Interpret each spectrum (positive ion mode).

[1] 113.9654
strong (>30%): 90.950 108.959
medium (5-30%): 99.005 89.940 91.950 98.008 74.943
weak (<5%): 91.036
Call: Probably not a sample metabolite as such: iron adduct ion, FeC2H4NO+. This scan alone may not settle the call. Elutes at 401 s.

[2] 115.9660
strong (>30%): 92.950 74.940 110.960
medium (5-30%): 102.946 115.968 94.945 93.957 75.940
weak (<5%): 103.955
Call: Likely inorganic or metal-containing ion. Elutes at 375 s.

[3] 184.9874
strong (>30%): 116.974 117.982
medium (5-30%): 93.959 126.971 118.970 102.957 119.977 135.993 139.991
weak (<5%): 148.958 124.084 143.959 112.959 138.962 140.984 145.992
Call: Likely inorganic or metal-containing ion. Elutes at 375 s.

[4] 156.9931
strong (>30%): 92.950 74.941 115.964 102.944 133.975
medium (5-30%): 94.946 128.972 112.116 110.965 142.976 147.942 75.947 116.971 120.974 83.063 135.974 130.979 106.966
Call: Likely inorganic or metal-containing ion. Elutes at 378 s.

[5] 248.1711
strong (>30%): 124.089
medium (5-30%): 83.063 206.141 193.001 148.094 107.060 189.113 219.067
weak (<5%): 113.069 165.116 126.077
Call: Ion formula probably C12H19N6+. What was isolated is the M+1 isotope of that ion. Elutes at 362 s.

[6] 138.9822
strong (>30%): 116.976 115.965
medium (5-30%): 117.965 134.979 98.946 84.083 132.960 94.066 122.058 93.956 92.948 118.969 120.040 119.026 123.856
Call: Likely inorganic or metal-containing ion. This scan alone may not settle the call. Elutes at 377 s.

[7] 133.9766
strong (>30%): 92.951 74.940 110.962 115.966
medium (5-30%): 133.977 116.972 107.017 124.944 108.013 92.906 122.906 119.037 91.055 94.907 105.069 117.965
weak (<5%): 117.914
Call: Likely inorganic or metal-containing ion. Elutes at 376 s.

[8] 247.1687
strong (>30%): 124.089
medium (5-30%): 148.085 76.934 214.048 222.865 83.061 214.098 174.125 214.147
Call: Ion formula probably C12H19N6+. This scan alone may not settle the call. Some main peaks are unassigned, so the spectrum may be mixed. Elutes at 384 s.

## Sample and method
Instrument: maXis
This injection: run type: pooled QC
Project: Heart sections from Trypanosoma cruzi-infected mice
